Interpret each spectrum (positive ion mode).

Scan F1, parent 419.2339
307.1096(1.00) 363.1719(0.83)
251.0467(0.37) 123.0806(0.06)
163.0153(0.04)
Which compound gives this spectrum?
Tentatively CC(C)(C)c1ccc(OP(=O)(O)Oc2ccccc2C(C)(C)C)c(C(C)(C)C)c1 or a related isomer (C24H35O4P, [M+H]+). Retention 19.4 min.
Assigned peaks: 363.1719 C20H28O4P+; 307.1096 C16H20O4P+; 251.0467 C12H12O4P+; 123.0806 C8H11O+
Structure candidates for C24H35O4P [M+H]+, most likely first: CC(C)(C)c1ccc(OP(=O)(O)Oc2ccccc2C(C)(C)C)c(C(C)(C)C)c1 0.13; CC(C)(C)c1ccc(OP(=O)(O)Oc2ccc(C(C)(C)C)cc2C(C)(C)C)cc1 (in silico) 0.05; none of these 0.82

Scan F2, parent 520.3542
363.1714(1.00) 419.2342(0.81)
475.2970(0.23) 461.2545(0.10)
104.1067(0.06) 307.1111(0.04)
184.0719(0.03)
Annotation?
[M+NH4]+ of C30H47O4P; best candidate, uncertain: bis(2,4-ditert-butylphenyl) ethyl phosphate, CCOP(=O)(Oc1ccc(C(C)(C)C)cc1C(C)(C)C)Oc1ccc(C(C)(C)C)cc1C(C)(C)C. Retention 19.5 min.
Assigned peaks: 475.2970 C28H44O4P+; 419.2342 C24H36O4P+; 363.1714 C20H28O4P+
Structure candidates for C30H47O4P [M+NH4]+, most likely first: bis(2,4-ditert-butylphenyl) ethyl phosphate, CCOP(=O)(Oc1ccc(C(C)(C)C)cc1C(C)(C)C)Oc1ccc(C(C)(C)C)cc1C(C)(C)C 0.63; none of these 0.37

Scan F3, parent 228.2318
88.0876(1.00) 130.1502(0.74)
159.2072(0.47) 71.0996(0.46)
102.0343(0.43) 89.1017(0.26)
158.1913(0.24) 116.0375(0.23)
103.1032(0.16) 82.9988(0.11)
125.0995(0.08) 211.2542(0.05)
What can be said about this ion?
Best ion formula, uncertain: C14H30NO+. Some main peaks are unassigned, so the spectrum may be mixed. Retention 19.6 min.

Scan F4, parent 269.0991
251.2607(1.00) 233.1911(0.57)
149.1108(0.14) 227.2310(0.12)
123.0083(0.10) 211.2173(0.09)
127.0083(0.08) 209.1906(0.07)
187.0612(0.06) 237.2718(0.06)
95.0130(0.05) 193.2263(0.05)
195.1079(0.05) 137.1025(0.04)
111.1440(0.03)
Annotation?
Best ion formula, uncertain: C17H17OS+. A better scan would help confirm this. Some main peaks are unassigned, so the spectrum may be mixed. Retention 19.6 min.

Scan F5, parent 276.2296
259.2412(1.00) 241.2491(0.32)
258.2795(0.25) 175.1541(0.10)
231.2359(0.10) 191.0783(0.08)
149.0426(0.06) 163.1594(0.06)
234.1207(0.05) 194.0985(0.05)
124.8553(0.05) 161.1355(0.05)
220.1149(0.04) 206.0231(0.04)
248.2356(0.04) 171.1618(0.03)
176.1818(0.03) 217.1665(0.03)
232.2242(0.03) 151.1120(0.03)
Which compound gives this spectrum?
Composition C16H31NNaO+; not identified further. This ion alone may not settle the call. Some main peaks are unassigned, so the spectrum may be mixed. Retention 19.6 min.

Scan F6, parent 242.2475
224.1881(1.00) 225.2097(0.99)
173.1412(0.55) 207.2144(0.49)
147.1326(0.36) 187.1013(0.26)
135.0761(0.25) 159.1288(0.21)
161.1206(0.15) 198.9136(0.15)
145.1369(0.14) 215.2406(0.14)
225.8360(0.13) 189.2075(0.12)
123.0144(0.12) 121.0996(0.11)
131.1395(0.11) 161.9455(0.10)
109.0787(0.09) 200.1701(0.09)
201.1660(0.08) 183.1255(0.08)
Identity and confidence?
Best ion formula, uncertain: C15H32NO+. A better scan would help confirm this. Some main peaks are unassigned, so the spectrum may be mixed. Retention 19.6 min.

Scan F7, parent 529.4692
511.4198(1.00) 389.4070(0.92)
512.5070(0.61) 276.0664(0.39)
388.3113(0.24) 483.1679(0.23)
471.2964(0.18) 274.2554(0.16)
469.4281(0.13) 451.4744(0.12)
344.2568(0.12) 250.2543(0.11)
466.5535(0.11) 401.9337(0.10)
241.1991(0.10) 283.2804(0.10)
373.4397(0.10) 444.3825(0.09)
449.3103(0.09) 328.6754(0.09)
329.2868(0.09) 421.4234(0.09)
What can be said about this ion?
Best ion formula, uncertain: C32H62N2NaO2+. This ion alone may not settle the call. Some main peaks are unassigned, so the spectrum may be mixed. Retention 19.7 min.

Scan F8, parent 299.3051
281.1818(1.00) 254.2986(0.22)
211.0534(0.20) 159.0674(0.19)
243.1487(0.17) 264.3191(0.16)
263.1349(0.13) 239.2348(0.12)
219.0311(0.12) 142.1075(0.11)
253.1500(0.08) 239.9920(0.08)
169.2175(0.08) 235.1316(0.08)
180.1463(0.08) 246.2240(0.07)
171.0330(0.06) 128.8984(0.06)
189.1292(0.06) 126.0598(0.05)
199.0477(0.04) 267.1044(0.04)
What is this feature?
Best ion formula, uncertain: C18H39N2O+. A better scan would help confirm this. Some main peaks are unassigned, so the spectrum may be mixed. Retention 19.7 min.

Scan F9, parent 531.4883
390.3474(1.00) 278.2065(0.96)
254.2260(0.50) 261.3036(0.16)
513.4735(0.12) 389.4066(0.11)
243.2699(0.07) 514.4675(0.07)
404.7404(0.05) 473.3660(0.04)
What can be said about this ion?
Best ion formula, uncertain: C34H63N2O2+. Retention 19.7 min.

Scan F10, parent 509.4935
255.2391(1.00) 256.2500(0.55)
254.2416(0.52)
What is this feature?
Best ion formula, uncertain: C32H63N2O2+. What was isolated is the M+2 isotope of that ion. Retention 19.8 min.

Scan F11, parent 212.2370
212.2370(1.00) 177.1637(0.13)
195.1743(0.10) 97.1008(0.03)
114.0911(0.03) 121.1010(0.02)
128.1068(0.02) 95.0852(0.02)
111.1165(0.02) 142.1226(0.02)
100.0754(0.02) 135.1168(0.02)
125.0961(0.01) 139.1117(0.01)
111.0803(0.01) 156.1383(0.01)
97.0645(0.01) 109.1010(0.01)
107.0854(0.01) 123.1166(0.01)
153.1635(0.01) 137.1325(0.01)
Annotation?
By mass alone: 153.1635 C11H21+, 111.1165 C8H15+, 97.1008 C7H13+. Retention 19.8 min.

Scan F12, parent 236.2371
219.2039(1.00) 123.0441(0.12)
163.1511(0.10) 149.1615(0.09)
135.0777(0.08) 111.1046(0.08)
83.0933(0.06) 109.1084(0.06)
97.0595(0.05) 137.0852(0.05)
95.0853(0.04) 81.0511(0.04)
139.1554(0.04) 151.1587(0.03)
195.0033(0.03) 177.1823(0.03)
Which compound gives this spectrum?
Best ion formula, uncertain: C16H30N+. A better scan would help confirm this. Some main peaks are unassigned, so the spectrum may be mixed. Retention 19.8 min.

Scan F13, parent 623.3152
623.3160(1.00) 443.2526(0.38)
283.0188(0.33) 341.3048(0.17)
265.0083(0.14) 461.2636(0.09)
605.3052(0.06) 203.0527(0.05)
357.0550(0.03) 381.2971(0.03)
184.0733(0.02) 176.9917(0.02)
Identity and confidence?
Likely the lipid LPI 18:0 (C27H53O12P, [M+Na]+). Retention 19.8 min.
Assigned peaks: 623.3160 C27H53NaO12P+ (precursor); 605.3052 C27H51NaO11P+; 461.2636 C21H43NaO7P+; 443.2526 C21H41NaO6P+; 381.2971 C21H42NaO4+; 357.0550 C9H19NaO11P+; 341.3048 C21H41O3+; 283.0188 C6H13NaO9P+; 265.0083 C6H11NaO8P+; 203.0527 C6H12NaO6+; 176.9917 C3H7NaO5P+

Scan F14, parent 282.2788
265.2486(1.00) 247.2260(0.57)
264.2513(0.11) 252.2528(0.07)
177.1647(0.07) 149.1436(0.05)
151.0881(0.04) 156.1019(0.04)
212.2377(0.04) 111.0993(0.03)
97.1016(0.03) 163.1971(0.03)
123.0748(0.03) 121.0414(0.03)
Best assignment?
Best ion formula, uncertain: C18H36NO+. Retention 19.9 min.

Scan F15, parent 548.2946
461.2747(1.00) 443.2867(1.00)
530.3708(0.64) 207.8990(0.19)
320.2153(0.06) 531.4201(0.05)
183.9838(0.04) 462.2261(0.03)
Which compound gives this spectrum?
Composition C24H48NNaO9P+; not identified further. A better scan would help confirm this. Retention 20.0 min.

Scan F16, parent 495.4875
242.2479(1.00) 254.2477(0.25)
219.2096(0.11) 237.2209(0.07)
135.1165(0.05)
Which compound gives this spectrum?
Best ion formula, uncertain: C31H63N2O2+. Retention 20.1 min.
Assigned peaks: 254.2477 C16H32NO+; 242.2479 C15H32NO+; 237.2209 C16H29O+; 219.2096 C16H27+; 135.1165 C10H15+
Structure candidates for C31H62N2O2 [M+H]+, most likely first: N-[(pentadecanoylamino)methyl]pentadecanamide, CCCCCCCCCCCCCCC(=O)NCNC(=O)CCCCCCCCCCCCCC 0.24; none of these 0.76

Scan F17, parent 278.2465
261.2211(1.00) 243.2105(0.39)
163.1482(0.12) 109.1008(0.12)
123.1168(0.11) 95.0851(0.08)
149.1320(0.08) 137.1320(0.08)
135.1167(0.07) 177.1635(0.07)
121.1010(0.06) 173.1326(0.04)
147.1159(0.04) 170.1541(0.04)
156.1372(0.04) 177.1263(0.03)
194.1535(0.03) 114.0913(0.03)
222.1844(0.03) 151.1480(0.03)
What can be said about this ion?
Tentative formulas, best first: C18H32NO+ (87% of fragment height). The first would be C18H31NO as [M+H]+. If C18H32NO+: peaks explained: 261.2211 C18H29O+, 243.2105 C18H27+, 177.1635 C13H21+, 163.1482 C12H19+, 149.1320 C11H17+, 147.1159 C11H15+, 137.1320 C10H17+, 135.1167 C10H15+, 123.1168 C9H15+, 121.1010 C9H13+, 109.1008 C8H13+, 95.0851 C7H11+. Losses from the precursor: NH3 to 261.2211, H2O + NH3 to 243.2105. Retention 20.1 min.

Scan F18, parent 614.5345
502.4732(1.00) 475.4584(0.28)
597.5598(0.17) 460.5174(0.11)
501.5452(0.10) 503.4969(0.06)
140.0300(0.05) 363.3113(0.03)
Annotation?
Reads as inorganic or metal-containing ion. A better scan would help confirm this. Retention 20.2 min.

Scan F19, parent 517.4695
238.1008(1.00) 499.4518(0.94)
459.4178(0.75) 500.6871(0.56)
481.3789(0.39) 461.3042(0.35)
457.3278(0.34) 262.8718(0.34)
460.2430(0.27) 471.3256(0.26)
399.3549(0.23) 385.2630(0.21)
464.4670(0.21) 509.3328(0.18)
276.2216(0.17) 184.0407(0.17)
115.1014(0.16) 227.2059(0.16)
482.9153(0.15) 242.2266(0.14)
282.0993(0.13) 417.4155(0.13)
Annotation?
Best ion formula, uncertain: C31H62N2NaO2+. This ion alone may not settle the call. Some main peaks are unassigned, so the spectrum may be mixed. Retention 20.3 min.

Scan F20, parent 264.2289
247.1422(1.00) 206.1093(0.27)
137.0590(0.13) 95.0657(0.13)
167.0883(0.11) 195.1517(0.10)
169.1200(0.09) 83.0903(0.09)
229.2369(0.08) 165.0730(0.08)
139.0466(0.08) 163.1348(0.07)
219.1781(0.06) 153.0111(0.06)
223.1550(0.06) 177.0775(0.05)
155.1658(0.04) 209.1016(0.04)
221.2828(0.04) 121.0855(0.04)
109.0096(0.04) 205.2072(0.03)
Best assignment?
Best ion formula, uncertain: C15H31NNaO+. This ion alone may not settle the call. Some main peaks are unassigned, so the spectrum may be mixed. Retention 20.5 min.

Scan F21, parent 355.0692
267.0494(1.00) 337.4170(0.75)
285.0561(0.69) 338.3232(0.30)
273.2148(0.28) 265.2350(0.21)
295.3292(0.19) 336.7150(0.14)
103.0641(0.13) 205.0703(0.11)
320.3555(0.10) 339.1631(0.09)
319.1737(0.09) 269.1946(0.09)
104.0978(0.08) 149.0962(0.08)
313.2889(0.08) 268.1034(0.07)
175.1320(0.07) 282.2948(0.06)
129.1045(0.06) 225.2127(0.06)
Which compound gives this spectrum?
Reads as siloxane background ion. A better scan would help confirm this. Retention 20.7 min.

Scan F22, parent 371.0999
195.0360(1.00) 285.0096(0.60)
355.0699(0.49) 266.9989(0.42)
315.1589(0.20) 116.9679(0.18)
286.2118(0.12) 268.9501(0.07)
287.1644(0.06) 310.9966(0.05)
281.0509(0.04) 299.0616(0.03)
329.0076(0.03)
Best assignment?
Reads as siloxane background ion. Retention 20.7 min.

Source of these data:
Source: Homo sapiens
Acquired on: LTQ Orbitrap Velos
Sample: material: Calu-3 2B4 cells; treatment: mock infection; method: lipidomics, positive mode; time: 24 hours
Project: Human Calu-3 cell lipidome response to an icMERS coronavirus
